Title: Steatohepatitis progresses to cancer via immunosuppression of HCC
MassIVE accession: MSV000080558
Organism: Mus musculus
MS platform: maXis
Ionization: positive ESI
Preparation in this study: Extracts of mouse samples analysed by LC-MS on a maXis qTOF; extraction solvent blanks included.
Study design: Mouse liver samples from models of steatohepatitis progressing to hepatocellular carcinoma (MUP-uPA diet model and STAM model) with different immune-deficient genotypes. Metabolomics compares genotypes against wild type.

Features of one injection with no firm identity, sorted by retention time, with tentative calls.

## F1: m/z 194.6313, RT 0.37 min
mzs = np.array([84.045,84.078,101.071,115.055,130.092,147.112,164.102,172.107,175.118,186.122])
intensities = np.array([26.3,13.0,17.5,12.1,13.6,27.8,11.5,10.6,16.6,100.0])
No formula scored well. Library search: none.

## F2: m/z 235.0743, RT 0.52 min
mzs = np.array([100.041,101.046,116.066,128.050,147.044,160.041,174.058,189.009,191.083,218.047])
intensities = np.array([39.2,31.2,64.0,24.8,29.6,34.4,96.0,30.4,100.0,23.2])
Losses from the precursor: NH3 to 218.047, CO2 to 191.083, C2H5NO2 to 160.041. Small ions: 128.050 C9H6N+. Tentative formulas, best first: C8H15N2O4S+ 0.20. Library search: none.

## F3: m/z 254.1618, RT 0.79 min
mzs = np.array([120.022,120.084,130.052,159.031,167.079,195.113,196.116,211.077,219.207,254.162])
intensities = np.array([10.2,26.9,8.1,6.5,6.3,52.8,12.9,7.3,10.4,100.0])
ion = ["","","","","","C10H15N2O2+ (CH5N3 lost)","","","","C11H20N5O2+ precursor"]
Likely formula C11H19N5O2 ([M+H]+, ion C11H20N5O2+). This scan alone may not settle the call. (p = 0.70).
Structure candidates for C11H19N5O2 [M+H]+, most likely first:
  24% Verpacamide A, NC(N)=NCCCC1NC(=O)C2CCCN2C1=O
  76% something else

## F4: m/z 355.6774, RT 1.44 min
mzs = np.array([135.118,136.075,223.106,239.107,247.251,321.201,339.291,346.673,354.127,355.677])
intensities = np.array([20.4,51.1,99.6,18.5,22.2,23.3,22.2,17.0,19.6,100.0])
Small ions: 135.118 C10H15+. No formula scored well. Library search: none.

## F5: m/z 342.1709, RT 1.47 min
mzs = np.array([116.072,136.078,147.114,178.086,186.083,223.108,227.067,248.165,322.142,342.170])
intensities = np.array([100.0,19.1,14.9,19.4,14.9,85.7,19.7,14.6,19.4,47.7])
Best ion formula, uncertain: C20H24NO4+.

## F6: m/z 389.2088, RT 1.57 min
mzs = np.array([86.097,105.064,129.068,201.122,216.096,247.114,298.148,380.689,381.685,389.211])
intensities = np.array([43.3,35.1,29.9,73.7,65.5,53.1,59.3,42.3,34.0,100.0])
Losses from the precursor: C3H9NO2 to 298.148. Small ions: 105.064 C3H9N2O2+, 86.097 C5H12N+. Commonly read as 86.097 (leucine or isoleucine immonium), though other structures fit. No formula scored well. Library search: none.

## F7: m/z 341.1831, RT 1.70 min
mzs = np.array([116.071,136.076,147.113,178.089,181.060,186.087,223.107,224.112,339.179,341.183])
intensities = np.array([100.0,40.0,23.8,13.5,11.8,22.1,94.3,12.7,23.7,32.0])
Small ions: 116.071 C5H10NO2+. No formula scored well. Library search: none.

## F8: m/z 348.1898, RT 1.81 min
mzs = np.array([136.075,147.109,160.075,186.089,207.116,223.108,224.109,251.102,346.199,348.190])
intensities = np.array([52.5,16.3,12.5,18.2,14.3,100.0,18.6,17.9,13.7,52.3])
No formula scored well. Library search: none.

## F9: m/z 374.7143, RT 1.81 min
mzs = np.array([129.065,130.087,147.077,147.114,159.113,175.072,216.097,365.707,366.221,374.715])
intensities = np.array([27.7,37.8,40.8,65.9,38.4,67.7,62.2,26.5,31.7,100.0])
No formula scored well. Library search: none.

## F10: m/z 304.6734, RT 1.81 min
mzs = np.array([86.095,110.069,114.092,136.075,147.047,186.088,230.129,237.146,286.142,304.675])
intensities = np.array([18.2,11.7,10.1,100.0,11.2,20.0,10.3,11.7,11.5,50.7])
Small ions: 86.095 C5H12N+. Commonly read as 86.095 (leucine or isoleucine immonium), though other structures fit. No formula scored well. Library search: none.

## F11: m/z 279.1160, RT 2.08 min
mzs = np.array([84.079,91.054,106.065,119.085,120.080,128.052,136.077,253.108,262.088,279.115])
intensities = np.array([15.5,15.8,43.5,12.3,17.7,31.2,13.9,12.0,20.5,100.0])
ion = ["C5H10N+","C7H7+","C7H8N+","C9H11+","C8H10N+","C6H10NS+","C8H10NO+","","C14H16NO2S+ (NH3 lost)","C14H19N2O2S+ precursor"]
Best ion formula, uncertain: C14H19N2O2S+. (p = 0.58)

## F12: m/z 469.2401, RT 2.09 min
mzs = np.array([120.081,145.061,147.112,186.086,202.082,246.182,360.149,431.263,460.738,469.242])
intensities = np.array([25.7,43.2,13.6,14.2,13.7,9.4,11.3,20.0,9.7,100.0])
Small ions: 120.081 C8H10N+. Commonly read as 120.081 (phenylalanine immonium), though other structures fit. No formula scored well. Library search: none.

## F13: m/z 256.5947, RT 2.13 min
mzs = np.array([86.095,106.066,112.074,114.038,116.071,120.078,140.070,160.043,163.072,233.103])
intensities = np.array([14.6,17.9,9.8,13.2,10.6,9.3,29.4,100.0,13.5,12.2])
No formula scored well. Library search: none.

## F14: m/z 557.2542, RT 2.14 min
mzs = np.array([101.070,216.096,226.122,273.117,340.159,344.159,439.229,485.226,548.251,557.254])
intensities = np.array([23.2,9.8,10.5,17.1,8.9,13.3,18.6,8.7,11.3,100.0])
Small ions: 101.070 C4H9N2O+. No formula scored well. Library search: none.

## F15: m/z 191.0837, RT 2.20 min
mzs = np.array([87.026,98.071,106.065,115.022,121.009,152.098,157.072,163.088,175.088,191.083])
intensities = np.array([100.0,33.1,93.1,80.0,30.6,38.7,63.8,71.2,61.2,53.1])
Losses from the precursor: CO to 163.088. No formula scored well. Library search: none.
